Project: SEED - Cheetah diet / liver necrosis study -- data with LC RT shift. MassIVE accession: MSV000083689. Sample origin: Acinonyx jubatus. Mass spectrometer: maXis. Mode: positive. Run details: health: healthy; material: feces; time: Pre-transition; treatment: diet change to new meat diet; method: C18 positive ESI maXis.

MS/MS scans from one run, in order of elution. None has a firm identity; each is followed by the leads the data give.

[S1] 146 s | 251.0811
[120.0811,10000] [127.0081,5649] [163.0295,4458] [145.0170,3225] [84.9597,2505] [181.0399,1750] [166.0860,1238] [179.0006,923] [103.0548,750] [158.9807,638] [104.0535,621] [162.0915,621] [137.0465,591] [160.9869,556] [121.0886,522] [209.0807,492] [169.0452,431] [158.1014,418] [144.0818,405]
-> Small ions: 120.0811 C8H10N+, 103.0548 C8H7+. Formula: undetermined. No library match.

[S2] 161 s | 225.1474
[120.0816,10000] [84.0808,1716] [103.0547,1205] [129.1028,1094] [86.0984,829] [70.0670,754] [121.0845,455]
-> Formula: undetermined. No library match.

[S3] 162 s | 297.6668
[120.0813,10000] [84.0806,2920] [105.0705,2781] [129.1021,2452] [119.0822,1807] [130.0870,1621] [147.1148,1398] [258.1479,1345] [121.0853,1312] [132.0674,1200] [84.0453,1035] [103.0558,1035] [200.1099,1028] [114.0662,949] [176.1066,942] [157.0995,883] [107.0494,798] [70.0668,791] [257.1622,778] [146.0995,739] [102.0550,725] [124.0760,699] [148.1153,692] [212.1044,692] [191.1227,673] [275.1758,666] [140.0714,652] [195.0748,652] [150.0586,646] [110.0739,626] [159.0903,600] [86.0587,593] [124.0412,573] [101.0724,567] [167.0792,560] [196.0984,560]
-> Small ions: 84.0806 C5H10N+, 84.0453 C4H6NO+. Formula: undetermined. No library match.

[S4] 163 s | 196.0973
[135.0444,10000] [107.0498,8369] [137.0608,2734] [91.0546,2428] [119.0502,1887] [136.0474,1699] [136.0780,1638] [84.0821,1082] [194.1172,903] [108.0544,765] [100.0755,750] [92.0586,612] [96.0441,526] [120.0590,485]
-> Ion C10H14NO3+, likely [M+H]+ of C10H13NO3; structure open.
Candidates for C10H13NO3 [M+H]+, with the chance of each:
  N-Acetyldopamine, CC(=O)NCCc1ccc(O)c(O)c1 (35%)
  Tyrosine methyl ester, COC(=O)C(N)Cc1ccc(O)cc1 (3%)
  none of these (62%)
Assigned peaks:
  84.0821 C5H10N+
  91.0546 C7H7+
  96.0441 C5H6NO+
  100.0755 C5H10NO+ (C5H4O2 lost)
  107.0498 C7H7O+ (C3H7NO2 lost)
  119.0502 C8H7O+ (C2H7NO2 lost)
  135.0444 C8H7O2+ (C2H7NO lost)
  137.0608 C8H9O2+ (C2H5NO lost)

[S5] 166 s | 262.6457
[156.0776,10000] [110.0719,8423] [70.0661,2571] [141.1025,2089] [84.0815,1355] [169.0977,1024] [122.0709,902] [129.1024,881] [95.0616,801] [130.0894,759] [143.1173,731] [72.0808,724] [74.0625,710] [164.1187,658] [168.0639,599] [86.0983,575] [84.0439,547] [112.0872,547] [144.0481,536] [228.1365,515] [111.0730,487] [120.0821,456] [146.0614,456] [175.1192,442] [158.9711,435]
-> Formula: undetermined. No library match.

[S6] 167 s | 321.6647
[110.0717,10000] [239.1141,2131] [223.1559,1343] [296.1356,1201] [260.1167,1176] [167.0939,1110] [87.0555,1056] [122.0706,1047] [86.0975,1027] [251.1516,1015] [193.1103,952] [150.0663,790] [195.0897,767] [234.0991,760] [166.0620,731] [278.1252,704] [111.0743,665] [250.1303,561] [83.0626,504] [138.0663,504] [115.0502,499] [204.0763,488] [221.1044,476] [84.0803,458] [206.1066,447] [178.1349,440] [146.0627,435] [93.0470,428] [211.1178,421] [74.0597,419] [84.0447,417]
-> Small ions: 87.0555 C3H7N2O+, 86.0975 C5H12N+. Formula: undetermined. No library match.

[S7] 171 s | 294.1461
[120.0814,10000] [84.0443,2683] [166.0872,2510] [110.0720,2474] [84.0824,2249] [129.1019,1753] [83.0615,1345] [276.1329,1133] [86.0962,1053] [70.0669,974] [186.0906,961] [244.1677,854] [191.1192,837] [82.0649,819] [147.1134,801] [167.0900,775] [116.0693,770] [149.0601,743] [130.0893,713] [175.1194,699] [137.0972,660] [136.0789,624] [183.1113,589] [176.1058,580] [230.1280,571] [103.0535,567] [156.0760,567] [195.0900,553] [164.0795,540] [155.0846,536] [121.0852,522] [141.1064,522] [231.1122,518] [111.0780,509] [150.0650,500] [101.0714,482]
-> [M+H]+ of C14H19N3O4; probably Gln-Phe, NC(=O)CCC(N)C(=O)NC(Cc1ccccc1)C(=O)O or a near isomer.
Candidates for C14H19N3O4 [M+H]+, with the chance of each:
  Gln-Phe, NC(=O)CCC(N)C(=O)NC(Cc1ccccc1)C(=O)O (71%)
  none of these (29%)
Assigned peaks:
  82.0649 C5H8N+
  83.0615 C4H7N2+
  84.0443 C4H6NO+
  86.0962 C5H12N+
  101.0714 C4H9N2O+
  103.0535 C8H7+
  110.0720 C5H8N3+
  120.0814 C8H10N+
  129.1019 C6H13N2O+
  137.0972 C9H13O+
  147.1134 C6H15N2O2+
  149.0601 C9H9O2+
  166.0872 C9H12NO2+
  191.1192 C11H15N2O+
  230.1280 C13H16N3O+ (CH2O2 + H2O lost)
  231.1122 C13H15N2O2+ (CH5NO2 lost)

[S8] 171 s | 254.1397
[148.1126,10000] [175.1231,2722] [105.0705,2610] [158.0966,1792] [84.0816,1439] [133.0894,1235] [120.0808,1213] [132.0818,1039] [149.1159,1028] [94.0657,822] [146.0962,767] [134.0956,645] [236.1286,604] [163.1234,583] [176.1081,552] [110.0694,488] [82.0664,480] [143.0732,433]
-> Ion C13H20NO4+, likely [M+H]+ of C13H19NO4; structure open.
Assigned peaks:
  82.0664 C5H8N+
  84.0816 C5H10N+
  94.0657 C6H8N+
  105.0705 C8H9+
  120.0808 C8H10N+
  132.0818 C9H10N+
  133.0894 C9H11N+•
  146.0962 C10H12N+
  148.1126 C10H14N+
  158.0966 C11H12N+ (C2H8O4 lost)
  176.1081 C11H14NO+ (C2H6O3 lost)
  236.1286 C13H18NO3+ (H2O lost)
